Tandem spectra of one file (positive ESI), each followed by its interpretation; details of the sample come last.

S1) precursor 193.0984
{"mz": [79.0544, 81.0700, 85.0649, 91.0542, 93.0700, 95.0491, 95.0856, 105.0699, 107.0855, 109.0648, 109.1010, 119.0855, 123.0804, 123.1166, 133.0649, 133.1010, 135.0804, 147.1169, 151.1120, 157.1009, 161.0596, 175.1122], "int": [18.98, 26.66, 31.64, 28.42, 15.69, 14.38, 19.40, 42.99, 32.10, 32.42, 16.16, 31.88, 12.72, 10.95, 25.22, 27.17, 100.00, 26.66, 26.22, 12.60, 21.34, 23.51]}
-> Fragments with one fitting formula: 157.1009 C12H13+, 135.0804 C9H11O+, 123.0804 C8H11O+, 119.0855 C9H11+, 109.1010 C8H13+, 109.0648 C7H9O+, 107.0855 C8H11+, 105.0699 C8H9+, 95.0856 C7H11+, 95.0491 C6H7O+, 93.0700 C7H9+, 91.0542 C7H7+, 85.0649 C5H9O+, 81.0700 C6H9+, 79.0544 C6H7+. Retention time: 584 s.

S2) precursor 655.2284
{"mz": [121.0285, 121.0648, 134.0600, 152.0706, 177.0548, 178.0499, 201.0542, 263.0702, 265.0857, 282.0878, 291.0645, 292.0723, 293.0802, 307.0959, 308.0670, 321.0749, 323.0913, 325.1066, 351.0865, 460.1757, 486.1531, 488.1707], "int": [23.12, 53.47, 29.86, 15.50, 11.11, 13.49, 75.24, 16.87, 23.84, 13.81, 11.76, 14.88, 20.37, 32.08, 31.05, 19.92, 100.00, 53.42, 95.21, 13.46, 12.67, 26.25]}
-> Best ion formula, uncertain: C36H35N2O10+. Confidence 0.80. Retention time: 569 s.
Peak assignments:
  m/z 121.0285 C7H5O2+
  m/z 121.0648 C8H9O+
  m/z 134.0600 C8H8NO+
  m/z 152.0706 C8H10NO2+
  m/z 177.0548 C10H9O3+
  m/z 178.0499 C9H8NO3+
  m/z 201.0542 C12H9O3+
  m/z 263.0702 C17H11O3+
  m/z 265.0857 C17H13O3+
  m/z 282.0878 C17H14O4+•
  m/z 291.0645 C18H11O4+
  m/z 292.0723 C18H12O4+•
  m/z 293.0802 C18H13O4+
  m/z 307.0959 C19H15O4+
  m/z 308.0670 C18H12O5+•
  m/z 321.0749 C19H13O5+
  m/z 323.0913 C19H15O5+
  m/z 325.1066 C19H17O5+
  m/z 351.0865 C20H15O6+
  m/z 460.1757 C27H26NO6+ (loss of C9H9NO4)
  m/z 486.1531 C28H24NO7+ (loss of C8H11NO3)
  m/z 488.1707 C28H26NO7+ (loss of C8H9NO3)

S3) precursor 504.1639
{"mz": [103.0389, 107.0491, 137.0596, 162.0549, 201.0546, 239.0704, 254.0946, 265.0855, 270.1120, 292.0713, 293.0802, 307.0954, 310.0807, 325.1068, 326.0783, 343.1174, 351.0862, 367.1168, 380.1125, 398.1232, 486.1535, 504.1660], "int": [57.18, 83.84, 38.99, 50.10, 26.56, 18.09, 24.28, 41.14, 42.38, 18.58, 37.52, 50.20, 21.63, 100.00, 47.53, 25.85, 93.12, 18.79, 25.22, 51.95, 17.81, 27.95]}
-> Best ion formula, uncertain: C28H26NO8+. Confidence 0.55. Retention time: 561 s.
Peak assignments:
  m/z 103.0389 C4H7O3+
  m/z 107.0491 C7H7O+
  m/z 137.0596 C8H9O2+
  m/z 162.0549 C9H8NO2+
  m/z 201.0546 C12H9O3+
  m/z 239.0704 C15H11O3+
  m/z 254.0946 C16H14O3+•
  m/z 265.0855 C17H13O3+
  m/z 270.1120 C16H16NO3+
  m/z 293.0802 C18H13O4+
  m/z 307.0954 C19H15O4+ (loss of C9H11NO4)
  m/z 325.1068 C19H17O5+ (loss of C9H9NO3)
  m/z 326.0783 C18H14O6+•
  m/z 343.1174 C19H19O6+ (loss of C9H7NO2)
  m/z 351.0862 C20H15O6+ (loss of C8H11NO2)
  m/z 367.1168 C21H19O6+ (loss of C7H7NO2)
  m/z 380.1125 C21H18NO6+ (loss of C7H8O2)
  m/z 398.1232 C21H20NO7+ (loss of C7H6O)
  m/z 486.1535 C28H24NO7+ (loss of H2O)
  m/z 504.1660 C28H26NO8+ precursor

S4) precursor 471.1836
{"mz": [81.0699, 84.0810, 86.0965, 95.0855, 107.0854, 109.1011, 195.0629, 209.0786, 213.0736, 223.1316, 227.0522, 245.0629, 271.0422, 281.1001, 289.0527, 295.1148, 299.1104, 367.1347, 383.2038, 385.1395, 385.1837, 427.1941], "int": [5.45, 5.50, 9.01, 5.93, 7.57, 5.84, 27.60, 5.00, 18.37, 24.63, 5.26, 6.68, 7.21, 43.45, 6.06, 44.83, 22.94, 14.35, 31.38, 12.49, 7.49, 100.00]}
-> Precursor loses CO2 to 427.1941. Fragments with one fitting formula: 109.1011 C8H13+, 107.0854 C8H11+, 95.0855 C7H11+, 86.0965 C5H12N+, 84.0810 C5H10N+, 81.0699 C6H9+. Retention time: 590 s.

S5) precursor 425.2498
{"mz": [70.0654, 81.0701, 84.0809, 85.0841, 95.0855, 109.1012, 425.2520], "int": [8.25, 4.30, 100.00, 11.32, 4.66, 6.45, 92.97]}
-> Fragments with one fitting formula: 109.1012 C8H13+, 84.0809 C5H10N+, 70.0654 C4H8N+. Retention time: 562 s.

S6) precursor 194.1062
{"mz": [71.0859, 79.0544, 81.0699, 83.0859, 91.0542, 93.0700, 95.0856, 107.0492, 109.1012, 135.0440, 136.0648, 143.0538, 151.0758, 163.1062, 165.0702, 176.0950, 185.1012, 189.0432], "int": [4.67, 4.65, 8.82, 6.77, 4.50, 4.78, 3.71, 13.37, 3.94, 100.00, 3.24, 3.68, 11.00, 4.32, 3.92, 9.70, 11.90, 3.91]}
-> Fragments with one fitting formula: 151.0758 C9H11O2+, 83.0859 C6H11+. Retention time: 597 s.

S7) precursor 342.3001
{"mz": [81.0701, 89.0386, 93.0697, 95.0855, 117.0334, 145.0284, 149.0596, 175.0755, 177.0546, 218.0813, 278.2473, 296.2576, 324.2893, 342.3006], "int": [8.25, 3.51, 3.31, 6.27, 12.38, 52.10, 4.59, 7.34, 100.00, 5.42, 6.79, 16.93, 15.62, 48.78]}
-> Best ion formula, uncertain: C20H40NO3+. Retention time: 582 s.

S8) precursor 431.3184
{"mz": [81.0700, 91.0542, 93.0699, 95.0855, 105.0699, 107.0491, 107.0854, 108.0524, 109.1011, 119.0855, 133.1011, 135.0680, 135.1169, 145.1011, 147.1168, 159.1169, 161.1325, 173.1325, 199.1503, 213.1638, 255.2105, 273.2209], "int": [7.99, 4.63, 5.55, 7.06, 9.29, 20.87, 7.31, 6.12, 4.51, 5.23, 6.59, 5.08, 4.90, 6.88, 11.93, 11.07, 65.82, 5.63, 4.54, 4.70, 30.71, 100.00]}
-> Candidate ion formulas, none certain: C27H44ClN2+ (96% of fragment height). Fragments with one fitting formula: 173.1325 C13H17+, 161.1325 C12H17+, 159.1169 C12H15+, 147.1168 C11H15+, 145.1011 C11H13+, 133.1011 C10H13+, 119.0855 C9H11+, 107.0854 C8H11+, 107.0491 C7H7O+, 105.0699 C8H9+, 95.0855 C7H11+, 93.0699 C7H9+, 81.0700 C6H9+. Retention time: 557 s.

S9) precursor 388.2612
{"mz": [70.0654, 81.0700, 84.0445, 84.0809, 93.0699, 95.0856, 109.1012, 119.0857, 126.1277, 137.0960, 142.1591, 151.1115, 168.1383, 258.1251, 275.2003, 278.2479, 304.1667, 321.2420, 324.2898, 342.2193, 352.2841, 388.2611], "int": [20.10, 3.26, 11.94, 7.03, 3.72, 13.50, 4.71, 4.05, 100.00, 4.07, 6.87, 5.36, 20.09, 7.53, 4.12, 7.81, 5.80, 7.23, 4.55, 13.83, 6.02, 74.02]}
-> Candidate ion formulas, none certain: C20H39NO4P+ (96% of fragment height). Precursor loses C2H6O to 342.2193. Fragments with one fitting formula: 168.1383 C10H18NO+, 142.1591 C9H20N+, 126.1277 C8H16N+, 95.0856 C7H11+, 84.0809 C5H10N+, 84.0445 C4H6NO+, 70.0654 C4H8N+. Retention time: 576 s.

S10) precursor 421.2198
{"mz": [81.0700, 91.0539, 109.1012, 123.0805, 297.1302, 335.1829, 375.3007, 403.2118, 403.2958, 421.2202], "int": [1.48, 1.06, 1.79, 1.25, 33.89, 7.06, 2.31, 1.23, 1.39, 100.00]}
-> Best ion formula, uncertain: C21H34NaO7+. Confidence 0.71. Retention time: 602 s.
Peak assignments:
  m/z 81.0700 C6H9+
  m/z 109.1012 C8H13+
  m/z 297.1302 C13H22NaO6+ (loss of C8H12O)
  m/z 335.1829 C17H28NaO5+ (loss of C4H6O2)
  m/z 421.2202 C21H34NaO7+ precursor

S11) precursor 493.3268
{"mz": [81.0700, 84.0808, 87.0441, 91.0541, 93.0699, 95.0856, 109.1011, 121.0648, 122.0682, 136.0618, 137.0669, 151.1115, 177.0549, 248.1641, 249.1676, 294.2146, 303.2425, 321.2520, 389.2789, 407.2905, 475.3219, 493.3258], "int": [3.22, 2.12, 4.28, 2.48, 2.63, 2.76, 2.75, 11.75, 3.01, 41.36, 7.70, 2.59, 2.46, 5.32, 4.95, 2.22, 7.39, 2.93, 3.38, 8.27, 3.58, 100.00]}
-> Fragments with one fitting formula: 136.0618 C5H6N5+, 121.0648 C8H9O+, 109.1011 C8H13+, 95.0856 C7H11+, 93.0699 C7H9+, 91.0541 C7H7+, 87.0441 C4H7O2+, 84.0808 C5H10N+, 81.0700 C6H9+. Retention time: 558 s.

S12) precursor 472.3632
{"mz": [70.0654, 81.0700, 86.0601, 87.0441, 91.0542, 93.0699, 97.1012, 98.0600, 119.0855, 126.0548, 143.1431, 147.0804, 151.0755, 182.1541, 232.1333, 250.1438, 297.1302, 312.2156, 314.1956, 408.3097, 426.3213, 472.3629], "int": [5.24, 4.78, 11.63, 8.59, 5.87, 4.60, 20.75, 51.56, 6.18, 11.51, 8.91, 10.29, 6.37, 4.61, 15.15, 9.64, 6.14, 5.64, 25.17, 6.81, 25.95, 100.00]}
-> Best ion formula, uncertain: C26H50NO6+. This spectrum alone may not be enough to confirm it. Confidence 0.70. Retention time: 598 s.
Peak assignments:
  m/z 81.0700 C6H9+
  m/z 87.0441 C4H7O2+
  m/z 91.0542 C7H7+
  m/z 93.0699 C7H9+
  m/z 97.1012 C7H13+
  m/z 119.0855 C9H11+
  m/z 143.1431 C9H19O+
  m/z 147.0804 C10H11O+
  m/z 151.0755 C9H11O2+
  m/z 182.1541 C11H20NO+
  m/z 232.1333 C14H18NO2+
  m/z 250.1438 C14H20NO3+
  m/z 312.2156 C17H30NO4+ (loss of C9H20O2)
  m/z 314.1956 C16H28NO5+ (loss of C10H22O)
  m/z 408.3097 C24H42NO4+ (loss of C2H8O2)
  m/z 426.3213 C24H44NO5+ (loss of C2H6O)
  m/z 472.3629 C26H50NO6+ precursor

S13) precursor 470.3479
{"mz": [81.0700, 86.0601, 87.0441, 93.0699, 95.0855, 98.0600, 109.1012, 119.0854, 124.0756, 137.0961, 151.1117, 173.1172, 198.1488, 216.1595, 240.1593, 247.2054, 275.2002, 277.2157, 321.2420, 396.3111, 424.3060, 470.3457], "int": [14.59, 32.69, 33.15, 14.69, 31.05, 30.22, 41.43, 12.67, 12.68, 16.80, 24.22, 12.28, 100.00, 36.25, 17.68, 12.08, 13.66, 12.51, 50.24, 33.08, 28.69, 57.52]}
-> Best ion formula, uncertain: C26H48NO6+. This ion alone may not settle the call. Confidence 0.72. Retention time: 579 s.
Peak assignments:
  m/z 81.0700 C6H9+
  m/z 86.0601 C4H8NO+
  m/z 87.0441 C4H7O2+
  m/z 93.0699 C7H9+
  m/z 95.0855 C7H11+
  m/z 98.0600 C5H8NO+
  m/z 109.1012 C8H13+
  m/z 119.0854 C9H11+
  m/z 124.0756 C7H10NO+
  m/z 137.0961 C9H13O+
  m/z 151.1117 C10H15O+
  m/z 173.1172 C9H17O3+
  m/z 198.1488 C11H20NO2+
  m/z 216.1595 C11H22NO3+
  m/z 240.1593 C13H22NO3+
  m/z 247.2054 C17H27O+
  m/z 277.2157 C18H29O2+ (loss of C8H19NO4)
  m/z 321.2420 C20H33O3+ (loss of C6H15NO3)
  m/z 396.3111 C23H42NO4+ (loss of C3H6O2)
  m/z 424.3060 C24H42NO5+ (loss of C2H6O)
  m/z 470.3457 C26H48NO6+ precursor

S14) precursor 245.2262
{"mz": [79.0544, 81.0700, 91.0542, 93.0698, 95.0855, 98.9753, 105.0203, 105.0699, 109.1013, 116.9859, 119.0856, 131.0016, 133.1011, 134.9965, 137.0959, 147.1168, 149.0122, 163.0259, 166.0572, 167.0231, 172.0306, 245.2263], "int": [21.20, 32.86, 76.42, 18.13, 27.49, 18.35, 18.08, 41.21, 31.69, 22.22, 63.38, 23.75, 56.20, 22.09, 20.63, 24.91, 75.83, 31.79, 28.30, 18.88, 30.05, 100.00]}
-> The ion is C18H29+. Retention time: 593 s.

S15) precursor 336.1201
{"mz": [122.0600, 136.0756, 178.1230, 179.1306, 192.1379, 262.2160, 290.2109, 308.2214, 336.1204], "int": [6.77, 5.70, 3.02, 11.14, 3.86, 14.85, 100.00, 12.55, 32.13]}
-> The ion is C18H19NNaO4+. This ion alone may not settle the call. Retention time: 563 s.

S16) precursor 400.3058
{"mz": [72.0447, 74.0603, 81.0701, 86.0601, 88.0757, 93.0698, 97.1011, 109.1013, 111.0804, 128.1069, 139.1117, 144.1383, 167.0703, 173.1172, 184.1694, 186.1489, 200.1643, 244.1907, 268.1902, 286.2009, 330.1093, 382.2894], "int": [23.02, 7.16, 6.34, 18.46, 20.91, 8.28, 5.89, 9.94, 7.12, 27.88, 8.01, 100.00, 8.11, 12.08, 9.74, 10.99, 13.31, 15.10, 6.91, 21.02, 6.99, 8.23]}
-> Best ion formula, uncertain: C22H42NO5+. This scan alone may not settle the call. Confidence 0.87. Retention time: 562 s.
Peak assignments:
  m/z 72.0447 C3H6NO+
  m/z 74.0603 C3H8NO+
  m/z 81.0701 C6H9+
  m/z 86.0601 C4H8NO+
  m/z 88.0757 C4H10NO+
  m/z 93.0698 C7H9+
  m/z 97.1011 C7H13+
  m/z 109.1013 C8H13+
  m/z 111.0804 C7H11O+
  m/z 128.1069 C7H14NO+
  m/z 139.1117 C9H15O+
  m/z 144.1383 C8H18NO+
  m/z 167.0703 C9H11O3+
  m/z 173.1172 C9H17O3+
  m/z 184.1694 C11H22NO+
  m/z 186.1489 C10H20NO2+
  m/z 200.1643 C11H22NO2+
  m/z 244.1907 C13H26NO3+ (loss of C9H16O2)
  m/z 268.1902 C15H26NO3+ (loss of C7H16O2)
  m/z 286.2009 C15H28NO4+ (loss of C7H14O)

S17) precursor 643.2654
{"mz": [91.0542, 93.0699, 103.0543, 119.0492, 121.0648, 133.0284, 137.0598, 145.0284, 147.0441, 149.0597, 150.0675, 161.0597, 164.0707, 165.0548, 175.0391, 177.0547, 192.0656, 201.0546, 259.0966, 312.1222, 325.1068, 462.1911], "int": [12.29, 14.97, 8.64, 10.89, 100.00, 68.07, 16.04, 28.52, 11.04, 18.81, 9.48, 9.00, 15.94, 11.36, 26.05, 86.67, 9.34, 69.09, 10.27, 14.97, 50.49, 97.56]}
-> [M+H]+ of C36H38N2O9; best candidate, uncertain: Cannabisin E, COc1cc(C(O)C(Oc2ccc(C=CC(=O)NCCc3ccc(O)cc3)cc2OC)C(=O)NCCc2ccc(O)cc2)ccc1O. Confidence 0.59. Retention time: 570 s.
Peak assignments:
  m/z 91.0542 C7H7+
  m/z 93.0699 C7H9+
  m/z 103.0543 C8H7+
  m/z 119.0492 C8H7O+
  m/z 121.0648 C8H9O+
  m/z 133.0284 C8H5O2+
  m/z 137.0598 C8H9O2+
  m/z 145.0284 C9H5O2+
  m/z 147.0441 C9H7O2+
  m/z 149.0597 C9H9O2+
  m/z 161.0597 C10H9O2+
  m/z 164.0707 C9H10NO2+
  m/z 165.0548 C9H9O3+
  m/z 175.0391 C10H7O3+
  m/z 177.0547 C10H9O3+
  m/z 192.0656 C10H10NO3+
  m/z 201.0546 C12H9O3+
  m/z 259.0966 C15H15O4+
  m/z 312.1222 C18H18NO4+
  m/z 325.1068 C19H17O5+
  m/z 462.1911 C27H28NO6+ (loss of C9H11NO3)
Ranked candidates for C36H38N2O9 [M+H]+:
  59% Cannabisin E, COc1cc(C(O)C(Oc2ccc(C=CC(=O)NCCc3ccc(O)cc3)cc2OC)C(=O)NCCc2ccc(O)cc2)ccc1O
  11% COc1cc(C=CC(=O)NCCc2ccc(O)cc2)cc(OC(C(=O)NCCc2ccc(O)cc2)C(O)c2ccc(O)c(OC)c2)c1
  30% something else

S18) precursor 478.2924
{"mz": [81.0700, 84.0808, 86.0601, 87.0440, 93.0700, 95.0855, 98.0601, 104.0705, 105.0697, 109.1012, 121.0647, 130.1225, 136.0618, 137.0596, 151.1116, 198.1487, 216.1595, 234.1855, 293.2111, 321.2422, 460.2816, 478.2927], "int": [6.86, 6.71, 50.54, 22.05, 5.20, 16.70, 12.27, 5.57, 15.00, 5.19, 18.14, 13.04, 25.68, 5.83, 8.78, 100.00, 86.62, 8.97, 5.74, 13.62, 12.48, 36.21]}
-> Candidate ion formulas, none certain: C23H45NO7P+ (94% of fragment height); C25H40N3O6+ (94% of fragment height). Top candidate: [M+H]+ of C23H44NO7P. Under C23H45NO7P+: main product ions: 460.2816 C23H43NO6P+, 321.2422 C20H33O3+, 293.2111 C18H29O3+, 234.1855 C15H24NO+, 216.1595 C11H22NO3+, 198.1487 C11H20NO2+, 151.1116 C10H15O+, 137.0596 C8H9O2+, 130.1225 C7H16NO+, 121.0647 C8H9O+, 109.1012 C8H13+, 105.0697 C8H9+, 104.0705 C4H10NO2+, 98.0601 C5H8NO+, 95.0855 C7H11+, 93.0700 C7H9+, 87.0440 C4H7O2+, 86.0601 C4H8NO+, 84.0808 C5H10N+, 81.0700 C6H9+. Precursor loses H2O to 460.2816. Retention time: 577 s.

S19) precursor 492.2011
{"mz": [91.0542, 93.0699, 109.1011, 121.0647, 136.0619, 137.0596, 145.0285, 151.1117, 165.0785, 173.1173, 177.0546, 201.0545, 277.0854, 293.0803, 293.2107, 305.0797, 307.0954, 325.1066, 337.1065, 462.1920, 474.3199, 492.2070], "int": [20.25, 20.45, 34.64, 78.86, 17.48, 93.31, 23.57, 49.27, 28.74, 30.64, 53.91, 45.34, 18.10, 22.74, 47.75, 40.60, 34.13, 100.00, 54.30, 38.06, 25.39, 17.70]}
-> Tentatively COc1cc(C2Oc3c(OC)cc(C=CC(=O)NCCc4ccc(O)cc4)cc3C2CO)ccc1O or a related isomer (C28H29NO7, [M+H]+). Confidence 0.52. Retention time: 578 s.
Peak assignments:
  m/z 91.0542 C7H7+
  m/z 93.0699 C7H9+
  m/z 109.1011 C8H13+
  m/z 121.0647 C8H9O+
  m/z 137.0596 C8H9O2+
  m/z 145.0285 C9H5O2+
  m/z 151.1117 C10H15O+
  m/z 165.0785 C9H11NO2+•
  m/z 173.1173 C9H17O3+
  m/z 177.0546 C10H9O3+
  m/z 201.0545 C12H9O3+
  m/z 277.0854 C18H13O3+
  m/z 293.0803 C18H13O4+ (loss of C10H17NO3)
  m/z 305.0797 C19H13O4+ (loss of C9H17NO3)
  m/z 307.0954 C19H15O4+ (loss of C9H15NO3)
  m/z 325.1066 C19H17O5+ (loss of C9H13NO2)
  m/z 337.1065 C20H17O5+ (loss of C8H13NO2)
  m/z 462.1920 C27H28NO6+ (loss of CH2O)
  m/z 492.2070 C28H30NO7+ precursor
Ranked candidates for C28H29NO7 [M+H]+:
  40% COc1cc(C2Oc3c(OC)cc(C=CC(=O)NCCc4ccc(O)cc4)cc3C2CO)ccc1O
  60% something else

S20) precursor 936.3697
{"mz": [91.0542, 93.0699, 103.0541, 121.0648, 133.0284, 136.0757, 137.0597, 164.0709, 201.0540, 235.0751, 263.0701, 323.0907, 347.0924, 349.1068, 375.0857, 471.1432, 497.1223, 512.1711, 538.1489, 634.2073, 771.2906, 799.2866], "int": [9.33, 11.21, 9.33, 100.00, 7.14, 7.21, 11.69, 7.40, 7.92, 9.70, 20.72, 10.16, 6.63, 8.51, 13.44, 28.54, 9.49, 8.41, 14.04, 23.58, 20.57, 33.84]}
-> Tentatively COc1cc(C=C(Oc2cc3c(cc2OC)C=C(C(=O)NCCc2ccc(O)cc2)C(C(=O)NCCc2ccc(O)cc2)C3c2ccc(O)c(OC)c2)C(=O)NCCc2ccc(O)cc2)ccc1O or a related isomer (C54H53N3O12, [M+H]+). Confidence 0.50. Retention time: 597 s.
Peak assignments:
  m/z 91.0542 C7H7+
  m/z 93.0699 C7H9+
  m/z 103.0541 C8H7+
  m/z 121.0648 C8H9O+
  m/z 133.0284 C8H5O2+
  m/z 136.0757 C8H10NO+
  m/z 137.0597 C8H9O2+
  m/z 164.0709 C9H10NO2+
  m/z 201.0540 C12H9O3+
  m/z 235.0751 C16H11O2+
  m/z 263.0701 C17H11O3+
  m/z 323.0907 C19H15O5+
  m/z 349.1068 C21H17O5+
  m/z 375.0857 C22H15O6+
  m/z 471.1432 C28H23O7+
  m/z 497.1223 C29H21O8+
  m/z 512.1711 C30H26NO7+
  m/z 538.1489 C31H24NO8+
  m/z 634.2073 C37H32NO9+
  m/z 771.2906 C45H43N2O10+ (loss of C9H11NO2)
Ranked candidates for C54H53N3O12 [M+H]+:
  25% COc1cc(C=C(Oc2cc3c(cc2OC)C=C(C(=O)NCCc2ccc(O)cc2)C(C(=O)NCCc2ccc(O)cc2)C3c2ccc(O)c(OC)c2)C(=O)NCCc2ccc(O)cc2)ccc1O
  75% something else

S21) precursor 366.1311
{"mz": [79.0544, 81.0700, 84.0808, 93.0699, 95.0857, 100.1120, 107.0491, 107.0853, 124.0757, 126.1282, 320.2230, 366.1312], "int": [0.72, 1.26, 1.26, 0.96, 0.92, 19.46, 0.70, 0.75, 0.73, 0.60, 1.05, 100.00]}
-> [M+Na]+ of C19H21NO5; best candidate, uncertain: n-feruloyl-3-methoxytyramine, COc1cc(C=CC(=O)NCCc2ccc(O)c(OC)c2)ccc1O. Likely class: Cinnamic acids and derivatives. This ion alone may not settle the call. Confidence 0.65. Retention time: 566 s.
Peak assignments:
  m/z 81.0700 C6H9+
  m/z 84.0808 C5H10N+
  m/z 93.0699 C7H9+
  m/z 95.0857 C7H11+
  m/z 100.1120 C6H14N+
  m/z 366.1312 C19H21NNaO5+ precursor

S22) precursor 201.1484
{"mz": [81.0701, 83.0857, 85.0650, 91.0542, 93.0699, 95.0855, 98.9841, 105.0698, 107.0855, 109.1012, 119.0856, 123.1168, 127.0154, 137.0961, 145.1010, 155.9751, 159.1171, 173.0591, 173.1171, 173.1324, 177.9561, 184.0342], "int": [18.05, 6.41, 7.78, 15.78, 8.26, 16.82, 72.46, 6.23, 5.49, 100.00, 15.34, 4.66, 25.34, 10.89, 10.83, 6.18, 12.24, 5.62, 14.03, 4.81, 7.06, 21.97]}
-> Ion C11H21O3+, likely [M+H]+ of C11H20O3; structure open. Likely class: Fatty Acyls. This scan alone may not settle the call. Confidence 0.92. Retention time: 588 s.
Peak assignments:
  m/z 81.0701 C6H9+ (loss of C5H12O3)
  m/z 83.0857 C6H11+ (loss of C5H10O3)
  m/z 85.0650 C5H9O+ (loss of C6H12O2)
  m/z 91.0542 C7H7+ (loss of C4H14O3)
  m/z 93.0699 C7H9+ (loss of C4H12O3)
  m/z 95.0855 C7H11+ (loss of C4H10O3)
  m/z 105.0698 C8H9+ (loss of C3H12O3)
  m/z 107.0855 C8H11+ (loss of C3H10O3)
  m/z 109.1012 C8H13+ (loss of C3H8O3)
  m/z 119.0856 C9H11+ (loss of C2H10O3)
  m/z 123.1168 C9H15+ (loss of C2H6O3)
  m/z 137.0961 C9H13O+ (loss of C2H8O2)
  m/z 173.1171 C9H17O3+ (loss of C2H4)
Ranked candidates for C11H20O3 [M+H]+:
  24% Ethyl 9-oxononanoate, CCOC(=O)CCCCCCCC=O
  76% something else

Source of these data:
Organism or sample type: Solanum lycopersicum
Acquired on: Q Exactive
Extract: methanol-water (1:1)
Method: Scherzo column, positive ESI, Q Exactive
Material: Roots
Data set: Tomato Endophyte Positive Mode
